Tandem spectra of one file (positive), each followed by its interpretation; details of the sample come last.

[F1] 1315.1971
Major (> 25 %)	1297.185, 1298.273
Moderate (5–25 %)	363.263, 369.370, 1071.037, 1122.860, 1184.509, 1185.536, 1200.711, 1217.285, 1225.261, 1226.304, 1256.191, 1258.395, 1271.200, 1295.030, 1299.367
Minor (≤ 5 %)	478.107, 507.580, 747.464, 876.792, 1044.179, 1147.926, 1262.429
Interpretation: Composition C90H156NO4+; not identified further. Another ion of the same compound would help confirm this. Retention 28.3 min.

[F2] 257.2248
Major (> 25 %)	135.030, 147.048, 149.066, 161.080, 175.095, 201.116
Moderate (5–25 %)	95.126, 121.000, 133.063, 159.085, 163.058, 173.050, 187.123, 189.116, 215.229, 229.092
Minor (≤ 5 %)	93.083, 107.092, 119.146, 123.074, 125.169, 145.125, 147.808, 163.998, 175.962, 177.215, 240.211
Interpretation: Composition C19H29+; not identified further. A better scan would help confirm this. Some main peaks are unassigned, so the spectrum may be mixed. Retention 28.3 min.

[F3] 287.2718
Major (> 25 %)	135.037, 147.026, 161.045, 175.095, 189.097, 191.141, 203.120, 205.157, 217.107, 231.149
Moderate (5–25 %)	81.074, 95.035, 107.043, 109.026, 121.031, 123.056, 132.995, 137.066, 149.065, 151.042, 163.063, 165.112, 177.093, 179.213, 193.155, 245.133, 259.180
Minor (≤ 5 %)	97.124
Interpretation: Composition C21H35+; not identified further. A better scan would help confirm this. Some main peaks are unassigned, so the spectrum may be mixed. Retention 28.3 min.

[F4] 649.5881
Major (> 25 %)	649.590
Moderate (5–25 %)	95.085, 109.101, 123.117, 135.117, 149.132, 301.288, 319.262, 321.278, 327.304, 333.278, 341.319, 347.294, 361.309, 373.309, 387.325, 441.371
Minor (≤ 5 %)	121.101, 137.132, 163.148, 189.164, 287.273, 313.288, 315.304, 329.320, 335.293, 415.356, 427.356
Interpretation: Tentative composition C45H77O2+. Retention 28.3 min.
Peaks:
  649.590 = C45H77O2+ precursor
  441.371 = C30H49O2+
  427.356 = C29H47O2+
  415.356 = C28H47O2+
  387.325 = C26H43O2+
  373.309 = C25H41O2+
  361.309 = C24H41O2+
  347.294 = C23H39O2+
  341.319 = C25H41+
  335.293 = C22H39O2+
  333.278 = C22H37O2+
  329.320 = C24H41+
  327.304 = C24H39+
  321.278 = C21H37O2+
  319.262 = C21H35O2+
  315.304 = C23H39+
  313.288 = C23H37+
  301.288 = C22H37+
  287.273 = C21H35+
  189.164 = C14H21+
  163.148 = C12H19+
  149.132 = C11H17+
  137.132 = C10H17+
  135.117 = C10H15+
  123.117 = C9H15+
  121.101 = C9H13+
  109.101 = C8H13+
  95.085 = C7H11+

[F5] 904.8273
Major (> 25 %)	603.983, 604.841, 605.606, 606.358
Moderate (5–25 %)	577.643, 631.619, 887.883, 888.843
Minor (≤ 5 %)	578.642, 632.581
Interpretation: Tentative composition C57H110NO6+. Some main peaks are unassigned, so the spectrum may be mixed. Retention 28.4 min.

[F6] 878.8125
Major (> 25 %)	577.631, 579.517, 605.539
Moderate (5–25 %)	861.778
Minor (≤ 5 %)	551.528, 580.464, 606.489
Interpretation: Composition C55H108NO6+; not identified further. A better scan would help confirm this. Retention 28.5 min.

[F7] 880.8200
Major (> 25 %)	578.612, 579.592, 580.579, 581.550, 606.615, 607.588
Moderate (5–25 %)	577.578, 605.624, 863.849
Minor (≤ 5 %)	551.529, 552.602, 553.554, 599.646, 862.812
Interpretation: Tentative composition C55H108NO6+. What was isolated is the M+2 isotope of that ion. Retention 28.5 min.

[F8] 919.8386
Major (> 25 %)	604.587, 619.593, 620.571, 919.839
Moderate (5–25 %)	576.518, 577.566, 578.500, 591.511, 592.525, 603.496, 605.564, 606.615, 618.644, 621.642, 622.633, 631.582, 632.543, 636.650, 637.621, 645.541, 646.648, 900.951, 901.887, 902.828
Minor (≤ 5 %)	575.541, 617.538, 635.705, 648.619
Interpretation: Tentative composition C57H111N2O6+. Another ion of the same compound would help confirm this. Retention 28.6 min.
Peaks:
  919.839 = C57H111N2O6+ precursor
  646.648 = C43H84NO2+
  637.621 = C40H81N2O3+
  635.705 = C44H91O+
  606.615 = C40H80NO2+
  578.500 = C35H66N2O4+•
  577.566 = C37H73N2O2+
  576.518 = C33H70NO6+

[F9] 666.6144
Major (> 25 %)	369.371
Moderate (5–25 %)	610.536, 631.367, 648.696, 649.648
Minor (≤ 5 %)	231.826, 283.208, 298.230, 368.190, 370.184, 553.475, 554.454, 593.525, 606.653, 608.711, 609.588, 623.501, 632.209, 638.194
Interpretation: Ion C45H80NO2+, likely [M+NH4]+ of C45H76O2; structure open. Class: Steroids and steroid derivatives. A better scan would help confirm this. Retention 28.6 min.
Peaks:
  369.371 = C24H49O2+

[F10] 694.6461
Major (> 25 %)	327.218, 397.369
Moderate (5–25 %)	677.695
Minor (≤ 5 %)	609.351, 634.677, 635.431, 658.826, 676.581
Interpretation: Tentative composition C47H84NO2+. Retention 28.8 min.
Peaks:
  397.369 = C28H47N+•

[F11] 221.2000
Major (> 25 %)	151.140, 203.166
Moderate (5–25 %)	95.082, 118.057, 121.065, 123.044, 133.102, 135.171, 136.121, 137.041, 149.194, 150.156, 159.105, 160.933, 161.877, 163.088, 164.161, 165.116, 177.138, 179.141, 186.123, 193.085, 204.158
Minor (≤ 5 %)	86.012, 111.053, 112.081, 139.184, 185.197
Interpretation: Tentative composition C14H25N2+. Some main peaks are unassigned, so the spectrum may be mixed. Retention 28.8 min.

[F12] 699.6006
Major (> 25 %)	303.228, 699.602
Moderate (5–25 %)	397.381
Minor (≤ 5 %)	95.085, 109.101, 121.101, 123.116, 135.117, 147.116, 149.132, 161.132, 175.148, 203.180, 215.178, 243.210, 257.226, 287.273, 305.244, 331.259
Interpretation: Likely SE 29:1/18:2, CCCCCC=CCC=CCCCCCCCC(=O)OC1CCC2(C)C(=CCC3C2CCC2(C)C(C(C)CCC(CC)C(C)C)CCC32)C1 or a close isomer (C47H80O2, [M+Na]+). Class: Steroids and steroid derivatives. Retention 28.8 min.
Structure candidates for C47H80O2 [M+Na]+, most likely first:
  SE 29:1/18:2, CCCCCC=CCC=CCCCCCCCC(=O)OC1CCC2(C)C(=CCC3C2CCC2(C)C(C(C)CCC(CC)C(C)C)CCC32)C1, p=0.79
  none of these, p=0.21
Peaks:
  699.602 = C47H80NaO2+ precursor
  397.381 = C29H49+
  303.228 = C18H32NaO2+
  161.132 = C12H17+
  147.116 = C11H15+

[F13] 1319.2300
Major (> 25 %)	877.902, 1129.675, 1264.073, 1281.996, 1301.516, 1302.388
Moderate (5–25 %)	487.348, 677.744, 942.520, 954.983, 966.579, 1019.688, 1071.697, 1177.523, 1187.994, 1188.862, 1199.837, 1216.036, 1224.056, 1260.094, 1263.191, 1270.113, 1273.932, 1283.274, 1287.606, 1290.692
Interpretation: Composition C90H160NO4+; not identified further. Another ion of the same compound would help confirm this. Retention 28.9 min.

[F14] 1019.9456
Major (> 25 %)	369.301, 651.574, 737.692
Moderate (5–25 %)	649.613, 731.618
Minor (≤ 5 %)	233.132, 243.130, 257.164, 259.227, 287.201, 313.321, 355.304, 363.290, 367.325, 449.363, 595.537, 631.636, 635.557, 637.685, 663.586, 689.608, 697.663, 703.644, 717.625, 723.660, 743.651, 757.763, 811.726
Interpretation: Tentative composition C72H123O2+. A better scan would help confirm this. Some main peaks are unassigned, so the spectrum may be mixed. Retention 28.9 min.

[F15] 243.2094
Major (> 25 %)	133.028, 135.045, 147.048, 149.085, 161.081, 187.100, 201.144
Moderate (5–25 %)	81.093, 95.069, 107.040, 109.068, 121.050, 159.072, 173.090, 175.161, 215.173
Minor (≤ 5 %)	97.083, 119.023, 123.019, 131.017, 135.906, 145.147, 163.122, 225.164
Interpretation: Composition C18H27+; not identified further. A better scan would help confirm this. Some main peaks are unassigned, so the spectrum may be mixed. Retention 28.9 min.

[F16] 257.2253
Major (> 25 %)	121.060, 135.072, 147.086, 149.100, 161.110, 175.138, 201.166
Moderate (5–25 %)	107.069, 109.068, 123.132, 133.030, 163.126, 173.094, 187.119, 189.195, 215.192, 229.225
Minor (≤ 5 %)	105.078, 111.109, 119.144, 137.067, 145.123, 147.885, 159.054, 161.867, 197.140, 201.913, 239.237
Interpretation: Composition C19H29+; not identified further. A better scan would help confirm this. Some main peaks are unassigned, so the spectrum may be mixed. Retention 28.9 min.

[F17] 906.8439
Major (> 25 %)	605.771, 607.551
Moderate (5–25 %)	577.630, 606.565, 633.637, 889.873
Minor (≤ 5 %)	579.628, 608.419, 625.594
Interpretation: Tentative composition C57H112NO6+. Retention 29.1 min.

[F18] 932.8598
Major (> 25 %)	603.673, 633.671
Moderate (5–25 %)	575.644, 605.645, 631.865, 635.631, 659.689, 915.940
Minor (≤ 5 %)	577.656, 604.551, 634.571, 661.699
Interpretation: Tentative composition C59H114NO6+. Retention 29.1 min.

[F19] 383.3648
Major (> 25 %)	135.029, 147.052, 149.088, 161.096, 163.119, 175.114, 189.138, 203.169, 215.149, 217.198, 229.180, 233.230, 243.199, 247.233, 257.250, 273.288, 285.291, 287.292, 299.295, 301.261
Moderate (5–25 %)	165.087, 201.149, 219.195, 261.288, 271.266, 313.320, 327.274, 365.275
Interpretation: Composition C28H47+; not identified further. A better scan would help confirm this. Some main peaks are unassigned, so the spectrum may be mixed. Retention 29.2 min.

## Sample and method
Organism: Homo sapiens
MS platform: LTQ Velos ETD
Clinical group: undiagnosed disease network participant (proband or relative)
Material: blood plasma
Method: LC-MS/MS lipidomics, positive mode
Study: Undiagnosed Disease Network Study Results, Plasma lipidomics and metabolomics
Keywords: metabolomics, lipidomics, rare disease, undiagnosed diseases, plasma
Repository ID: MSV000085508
